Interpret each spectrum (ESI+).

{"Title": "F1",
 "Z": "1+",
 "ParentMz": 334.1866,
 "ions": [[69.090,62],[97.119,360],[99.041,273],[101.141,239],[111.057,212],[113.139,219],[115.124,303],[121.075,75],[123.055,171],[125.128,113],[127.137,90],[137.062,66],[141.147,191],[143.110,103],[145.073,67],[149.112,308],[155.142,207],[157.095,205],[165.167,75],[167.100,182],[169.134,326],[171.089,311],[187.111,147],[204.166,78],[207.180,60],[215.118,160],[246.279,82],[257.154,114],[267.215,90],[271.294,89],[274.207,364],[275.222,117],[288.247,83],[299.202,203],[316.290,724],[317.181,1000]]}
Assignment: Low-mass fragments fit 169.134 C9H17N2O+, 123.055 C6H7N2O+. No confident formula. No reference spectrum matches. Observed at 10.9 min.

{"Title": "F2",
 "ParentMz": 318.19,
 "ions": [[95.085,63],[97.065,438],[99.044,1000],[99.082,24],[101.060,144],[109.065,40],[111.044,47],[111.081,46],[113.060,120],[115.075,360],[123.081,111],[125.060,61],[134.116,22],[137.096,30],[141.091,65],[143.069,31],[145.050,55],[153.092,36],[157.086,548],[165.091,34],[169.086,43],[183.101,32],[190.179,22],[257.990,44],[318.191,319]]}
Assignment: Low-mass fragments fit 157.086 C8H13O3+, 141.091 C8H13O2+, 123.081 C8H11O+, 115.075 C6H11O2+, 113.060 C6H9O2+, 101.060 C5H9O2+, 99.044 C5H7O2+, 97.065 C6H9O+. No confident formula. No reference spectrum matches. Observed at 10.9 min.

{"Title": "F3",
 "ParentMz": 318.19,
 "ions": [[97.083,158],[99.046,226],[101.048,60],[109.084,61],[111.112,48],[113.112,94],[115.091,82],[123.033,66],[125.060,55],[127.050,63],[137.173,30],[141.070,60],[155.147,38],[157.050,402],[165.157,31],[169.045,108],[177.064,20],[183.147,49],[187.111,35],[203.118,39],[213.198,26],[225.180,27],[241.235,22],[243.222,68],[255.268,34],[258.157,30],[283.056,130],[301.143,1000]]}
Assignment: Low-mass fragments fit 141.070 C11H9+, 127.050 C5H7N2O2+. No confident formula. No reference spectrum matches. Observed at 10.9 min.

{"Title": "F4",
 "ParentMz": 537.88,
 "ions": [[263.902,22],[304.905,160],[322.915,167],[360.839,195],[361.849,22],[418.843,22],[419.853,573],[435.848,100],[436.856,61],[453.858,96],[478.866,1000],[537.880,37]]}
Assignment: Reads as inorganic or metal-containing ion. Observed at 10.9 min.

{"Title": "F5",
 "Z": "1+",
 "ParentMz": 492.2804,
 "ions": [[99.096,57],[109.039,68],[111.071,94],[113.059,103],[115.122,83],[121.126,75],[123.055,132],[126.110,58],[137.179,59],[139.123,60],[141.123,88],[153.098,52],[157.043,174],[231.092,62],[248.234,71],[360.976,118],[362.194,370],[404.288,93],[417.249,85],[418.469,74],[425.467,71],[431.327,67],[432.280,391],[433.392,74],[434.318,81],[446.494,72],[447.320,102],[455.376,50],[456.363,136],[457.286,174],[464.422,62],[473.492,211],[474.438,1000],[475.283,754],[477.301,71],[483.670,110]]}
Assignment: Low-mass fragments fit 139.123 C8H15N2+, 123.055 C6H7N2O+. No confident formula. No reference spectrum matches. Observed at 11.0 min.

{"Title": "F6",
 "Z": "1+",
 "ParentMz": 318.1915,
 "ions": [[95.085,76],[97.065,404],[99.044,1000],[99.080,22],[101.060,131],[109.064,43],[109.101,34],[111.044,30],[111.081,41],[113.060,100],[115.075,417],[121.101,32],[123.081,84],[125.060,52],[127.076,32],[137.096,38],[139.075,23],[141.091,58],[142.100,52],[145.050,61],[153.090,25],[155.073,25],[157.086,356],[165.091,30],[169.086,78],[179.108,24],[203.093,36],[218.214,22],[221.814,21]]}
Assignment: Low-mass fragments fit 169.086 C9H13O3+, 157.086 C8H13O3+, 141.091 C8H13O2+, 125.060 C7H9O2+, 123.081 C8H11O+, 115.075 C6H11O2+, 113.060 C6H9O2+, 101.060 C5H9O2+, 99.044 C5H7O2+, 97.065 C6H9O+, 95.085 C7H11+. No confident formula. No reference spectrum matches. Observed at 11.0 min.

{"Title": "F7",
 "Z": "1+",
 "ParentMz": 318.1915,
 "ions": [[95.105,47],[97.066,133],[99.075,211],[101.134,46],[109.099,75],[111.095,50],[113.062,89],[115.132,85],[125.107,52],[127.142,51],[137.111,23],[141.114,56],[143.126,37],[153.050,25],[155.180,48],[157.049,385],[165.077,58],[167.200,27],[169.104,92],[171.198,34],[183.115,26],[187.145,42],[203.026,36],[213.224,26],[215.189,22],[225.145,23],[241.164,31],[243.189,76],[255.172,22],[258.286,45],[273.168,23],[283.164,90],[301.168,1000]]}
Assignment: Low-mass fragments fit 157.049 C7H9O4+, 141.114 C6H13N4+. No confident formula. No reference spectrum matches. Observed at 11.0 min.

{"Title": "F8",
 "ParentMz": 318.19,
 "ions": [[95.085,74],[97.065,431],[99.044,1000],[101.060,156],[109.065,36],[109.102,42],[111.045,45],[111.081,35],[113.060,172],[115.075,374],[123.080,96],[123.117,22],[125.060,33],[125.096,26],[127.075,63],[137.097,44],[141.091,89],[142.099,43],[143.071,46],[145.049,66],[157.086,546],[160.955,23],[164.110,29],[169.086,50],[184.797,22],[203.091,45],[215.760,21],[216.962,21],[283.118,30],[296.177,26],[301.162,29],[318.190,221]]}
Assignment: Low-mass fragments fit 157.086 C8H13O3+, 145.049 C6H9O4+, 141.091 C8H13O2+, 123.080 C8H11O+, 115.075 C6H11O2+, 113.060 C6H9O2+, 101.060 C5H9O2+, 99.044 C5H7O2+, 97.065 C6H9O+, 95.085 C7H11+. No confident formula. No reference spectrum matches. Observed at 11.2 min.

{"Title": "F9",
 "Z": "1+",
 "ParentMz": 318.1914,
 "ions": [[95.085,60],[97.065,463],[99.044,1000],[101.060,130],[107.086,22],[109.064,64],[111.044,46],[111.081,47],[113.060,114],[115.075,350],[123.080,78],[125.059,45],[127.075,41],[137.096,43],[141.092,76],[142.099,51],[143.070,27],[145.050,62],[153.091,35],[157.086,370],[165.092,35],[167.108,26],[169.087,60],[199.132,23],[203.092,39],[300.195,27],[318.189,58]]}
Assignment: Low-mass fragments fit 157.086 C8H13O3+, 145.050 C6H9O4+, 123.080 C8H11O+, 115.075 C6H11O2+, 113.060 C6H9O2+, 109.064 C7H9O+, 101.060 C5H9O2+, 99.044 C5H7O2+, 97.065 C6H9O+. No confident formula. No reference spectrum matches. Observed at 11.3 min.

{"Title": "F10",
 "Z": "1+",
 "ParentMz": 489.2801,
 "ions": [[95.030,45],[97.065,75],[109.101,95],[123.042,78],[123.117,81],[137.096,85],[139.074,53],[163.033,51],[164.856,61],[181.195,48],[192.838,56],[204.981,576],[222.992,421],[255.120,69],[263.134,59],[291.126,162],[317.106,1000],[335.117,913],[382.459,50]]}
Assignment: Low-mass fragments fit 137.096 C9H13O+, 123.117 C9H15+, 109.101 C8H13+, 97.065 C6H9O+. No confident formula. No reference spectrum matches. Observed at 11.4 min.

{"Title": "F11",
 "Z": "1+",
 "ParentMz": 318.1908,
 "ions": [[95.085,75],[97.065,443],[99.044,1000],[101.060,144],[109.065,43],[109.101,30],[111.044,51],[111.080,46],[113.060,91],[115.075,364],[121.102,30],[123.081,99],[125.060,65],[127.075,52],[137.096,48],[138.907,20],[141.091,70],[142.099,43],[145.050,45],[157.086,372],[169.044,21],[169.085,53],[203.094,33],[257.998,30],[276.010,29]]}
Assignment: Low-mass fragments fit 157.086 C8H13O3+, 141.091 C8H13O2+, 127.075 C7H11O2+, 125.060 C7H9O2+, 123.081 C8H11O+, 115.075 C6H11O2+, 113.060 C6H9O2+, 111.044 C6H7O2+, 101.060 C5H9O2+, 99.044 C5H7O2+, 97.065 C6H9O+, 95.085 C7H11+. No confident formula. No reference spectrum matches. Observed at 11.5 min.

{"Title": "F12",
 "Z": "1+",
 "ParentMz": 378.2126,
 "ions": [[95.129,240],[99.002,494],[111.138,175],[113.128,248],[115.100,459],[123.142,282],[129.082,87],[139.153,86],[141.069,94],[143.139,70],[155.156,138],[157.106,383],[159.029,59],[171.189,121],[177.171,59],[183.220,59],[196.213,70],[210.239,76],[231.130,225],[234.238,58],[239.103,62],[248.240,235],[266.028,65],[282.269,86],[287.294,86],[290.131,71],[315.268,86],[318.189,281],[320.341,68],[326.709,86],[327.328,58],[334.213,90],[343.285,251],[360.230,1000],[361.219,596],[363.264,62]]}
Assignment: Low-mass fragments fit 159.029 C6H7O5+, 141.069 C11H9+. No confident formula. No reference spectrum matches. Observed at 11.6 min.

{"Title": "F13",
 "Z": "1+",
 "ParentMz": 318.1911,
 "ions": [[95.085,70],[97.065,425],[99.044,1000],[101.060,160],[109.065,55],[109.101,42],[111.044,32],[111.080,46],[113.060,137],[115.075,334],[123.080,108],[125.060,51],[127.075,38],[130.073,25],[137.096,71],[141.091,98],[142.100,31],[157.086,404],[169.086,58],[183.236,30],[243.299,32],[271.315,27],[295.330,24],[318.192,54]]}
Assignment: Low-mass fragments fit 157.086 C8H13O3+, 141.091 C8H13O2+, 137.096 C9H13O+, 125.060 C7H9O2+, 123.080 C8H11O+, 115.075 C6H11O2+, 113.060 C6H9O2+, 109.065 C7H9O+, 101.060 C5H9O2+, 99.044 C5H7O2+, 97.065 C6H9O+, 95.085 C7H11+. No confident formula. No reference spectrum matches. Observed at 11.7 min.

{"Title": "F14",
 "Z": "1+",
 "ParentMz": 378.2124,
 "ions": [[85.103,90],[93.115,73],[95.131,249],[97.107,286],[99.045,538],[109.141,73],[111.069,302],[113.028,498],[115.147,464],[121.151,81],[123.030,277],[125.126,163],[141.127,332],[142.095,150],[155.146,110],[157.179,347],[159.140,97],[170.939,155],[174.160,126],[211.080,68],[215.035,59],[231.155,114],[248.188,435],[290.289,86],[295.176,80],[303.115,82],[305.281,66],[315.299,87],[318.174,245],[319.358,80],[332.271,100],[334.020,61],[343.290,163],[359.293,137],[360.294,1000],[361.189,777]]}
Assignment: Low-mass fragments fit 174.160 C8H20N3O+, 99.045 C5H7O2+. No confident formula. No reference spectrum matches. Observed at 11.8 min.

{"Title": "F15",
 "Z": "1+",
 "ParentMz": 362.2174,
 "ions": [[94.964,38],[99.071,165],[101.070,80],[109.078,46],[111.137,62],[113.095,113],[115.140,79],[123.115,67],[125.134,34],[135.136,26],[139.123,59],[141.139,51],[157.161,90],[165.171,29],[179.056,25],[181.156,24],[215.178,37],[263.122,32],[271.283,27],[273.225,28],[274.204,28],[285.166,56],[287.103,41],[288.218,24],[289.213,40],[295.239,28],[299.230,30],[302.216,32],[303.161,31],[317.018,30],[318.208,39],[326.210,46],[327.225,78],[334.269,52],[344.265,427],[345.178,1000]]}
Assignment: Low-mass fragments fit 141.139 C8H17N2+, 139.123 C8H15N2+. No confident formula. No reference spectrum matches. Observed at 11.9 min.

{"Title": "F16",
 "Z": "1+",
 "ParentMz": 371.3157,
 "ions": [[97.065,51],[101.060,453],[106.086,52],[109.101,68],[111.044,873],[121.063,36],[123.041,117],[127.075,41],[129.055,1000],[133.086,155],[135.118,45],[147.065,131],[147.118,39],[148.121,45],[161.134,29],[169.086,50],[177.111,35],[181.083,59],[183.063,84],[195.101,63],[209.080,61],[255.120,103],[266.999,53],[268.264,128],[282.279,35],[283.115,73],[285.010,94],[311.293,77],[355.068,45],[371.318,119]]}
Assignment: Low-mass fragments fit 147.065 C6H11O4+, 133.086 C6H13O3+, 129.055 C6H9O3+, 111.044 C6H7O2+, 109.101 C8H13+, 101.060 C5H9O2+, 97.065 C6H9O+. Commonly read as 133.086 (polyethylene glycol unit), though other structures fit. No confident formula. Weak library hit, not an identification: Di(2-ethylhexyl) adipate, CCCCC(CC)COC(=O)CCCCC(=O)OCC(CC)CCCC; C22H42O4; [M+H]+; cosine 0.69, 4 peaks. Observed at 11.9 min.

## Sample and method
Acquired on: LTQ Velos ETD
This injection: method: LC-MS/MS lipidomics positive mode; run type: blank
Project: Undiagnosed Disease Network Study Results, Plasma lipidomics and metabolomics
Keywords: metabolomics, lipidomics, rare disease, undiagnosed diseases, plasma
